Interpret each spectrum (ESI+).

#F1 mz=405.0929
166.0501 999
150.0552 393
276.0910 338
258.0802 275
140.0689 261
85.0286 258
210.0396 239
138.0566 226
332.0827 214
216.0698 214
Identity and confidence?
Fragments with one fitting formula: 85.0286 C4H5O2+. Formula: undetermined. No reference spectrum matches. Retention 1.5 min.

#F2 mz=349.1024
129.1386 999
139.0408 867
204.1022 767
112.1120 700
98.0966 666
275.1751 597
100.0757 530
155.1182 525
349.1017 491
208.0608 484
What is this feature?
Fragments with one fitting formula: 155.1182 C8H15N2O+, 129.1386 C7H17N2+, 112.1120 C7H14N+, 100.0757 C5H10NO+, 98.0966 C6H12N+. Formula: undetermined. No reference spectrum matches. Retention 1.4 min.

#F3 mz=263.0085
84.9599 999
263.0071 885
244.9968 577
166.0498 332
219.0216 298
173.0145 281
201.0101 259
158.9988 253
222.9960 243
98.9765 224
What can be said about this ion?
Probably not a sample metabolite as such: iron adduct ion, FeC5H11N4O5+. This scan alone may not settle the call. Retention 0.8 min.

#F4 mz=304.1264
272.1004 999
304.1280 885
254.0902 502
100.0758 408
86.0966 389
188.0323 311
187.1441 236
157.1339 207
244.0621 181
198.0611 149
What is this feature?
Tentative composition C13H19N3NaO4+. Retention 0.7 min.
Candidates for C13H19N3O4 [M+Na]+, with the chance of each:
  26% Lufironil, COCCNC(=O)c1ccnc(C(=O)NCCOC)c1
  74% none of these
Fragment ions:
  m/z 86.0966 C5H12N+
  m/z 100.0758 C5H10NO+
  m/z 157.1339 C8H17N2O+
  m/z 188.0323 C8H7NNaO3+
  m/z 272.1004 C12H15N3NaO3+
  m/z 304.1280 C13H19N3NaO4+ (precursor)

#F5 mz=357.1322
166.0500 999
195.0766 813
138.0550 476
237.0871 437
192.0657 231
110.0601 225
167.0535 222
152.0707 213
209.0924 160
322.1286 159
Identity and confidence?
Fragments with one fitting formula: 152.0707 C8H10NO2+, 138.0550 C7H8NO2+, 110.0601 C6H8NO+. Formula: undetermined. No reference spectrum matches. Retention 0.7 min.

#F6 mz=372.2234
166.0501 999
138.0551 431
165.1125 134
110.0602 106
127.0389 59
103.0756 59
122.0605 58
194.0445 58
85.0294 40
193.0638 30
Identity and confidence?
Fragments with one fitting formula: 138.0551 C7H8NO2+, 122.0605 C7H8NO+, 110.0602 C6H8NO+, 103.0756 C5H11O2+. Formula: undetermined. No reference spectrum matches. Retention 0.8 min.

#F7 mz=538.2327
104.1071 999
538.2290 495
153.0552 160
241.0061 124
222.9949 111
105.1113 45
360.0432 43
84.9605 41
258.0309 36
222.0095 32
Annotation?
Fragments with one fitting formula: 153.0552 C8H9O3+, 104.1071 C5H14NO+. Often a marker: 104.1071 (choline); isomers are possible. Formula: undetermined. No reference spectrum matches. Retention 1.5 min.

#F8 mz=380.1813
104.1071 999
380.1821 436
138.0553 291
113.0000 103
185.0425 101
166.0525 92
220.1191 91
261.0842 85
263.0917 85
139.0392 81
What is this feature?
Fragments with one fitting formula: 139.0392 C7H7O3+, 138.0553 C7H8NO2+, 104.1071 C5H14NO+. Often a marker: 104.1071 (choline); isomers are possible. Formula: undetermined. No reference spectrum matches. Retention 0.8 min.

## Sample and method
Species: Zea mays
Acquired on: Q-Exactive
Preparation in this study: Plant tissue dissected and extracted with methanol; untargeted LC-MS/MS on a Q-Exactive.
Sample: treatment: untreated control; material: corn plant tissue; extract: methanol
Data set: Corn-Bacillus Interaction V
Accession: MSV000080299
